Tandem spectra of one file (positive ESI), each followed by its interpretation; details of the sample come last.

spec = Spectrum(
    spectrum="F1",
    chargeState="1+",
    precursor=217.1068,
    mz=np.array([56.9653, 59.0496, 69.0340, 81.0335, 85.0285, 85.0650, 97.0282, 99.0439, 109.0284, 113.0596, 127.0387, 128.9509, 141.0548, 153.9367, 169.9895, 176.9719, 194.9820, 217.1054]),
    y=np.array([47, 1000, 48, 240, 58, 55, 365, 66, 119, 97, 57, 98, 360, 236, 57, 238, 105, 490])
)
Best ion formula, uncertain: C10H17O5+. Retention time: 391 s.
Chance of each structure for C10H16O5 [M+H]+: COC1OC2(CC2O)C2OC(C)(C)OC12, p=18%; COC=CC1OC2OC(C)(C)OC2C1O, p=5%; COC1C(C2CO2)OC2OC(C)(C)OC21, p=3%; something else, p=74%
Assigned peaks: 59.0496: C3H7O+; 69.0340: C4H5O+; 81.0335: C5H5O+; 85.0285: C4H5O2+; 85.0650: C5H9O+; 97.0282: C5H5O2+; 99.0439: C5H7O2+; 109.0284: C6H5O2+; 113.0596: C6H9O2+; 127.0387: C6H7O3+ loss of C4H10O2; 141.0548: C7H9O3+ loss of C3H8O2; 217.1054: C10H17O5+ precursor

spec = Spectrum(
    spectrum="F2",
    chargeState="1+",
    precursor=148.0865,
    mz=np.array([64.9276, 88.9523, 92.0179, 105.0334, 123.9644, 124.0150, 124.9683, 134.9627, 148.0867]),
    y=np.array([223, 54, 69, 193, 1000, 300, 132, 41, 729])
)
Best ion formula, uncertain: C8H10N3+. The call may need more than this one scan. Much of the strong signal is not assigned to this ion. Retention time: 391 s.

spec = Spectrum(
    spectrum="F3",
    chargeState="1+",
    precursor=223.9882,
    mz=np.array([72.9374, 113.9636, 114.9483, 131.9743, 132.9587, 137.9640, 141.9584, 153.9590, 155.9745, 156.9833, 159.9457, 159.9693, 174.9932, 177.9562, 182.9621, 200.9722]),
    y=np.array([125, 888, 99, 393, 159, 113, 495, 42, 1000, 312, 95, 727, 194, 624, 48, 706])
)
Likely inorganic or metal-containing ion. Retention time: 391 s.

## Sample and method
Sample origin: Homo sapiens
Acquired on: Q Exactive
Preparation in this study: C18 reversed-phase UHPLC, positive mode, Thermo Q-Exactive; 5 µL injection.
Time: 12:00
Method: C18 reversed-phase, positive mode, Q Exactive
Project: SEED - - part 1 Jan 2018
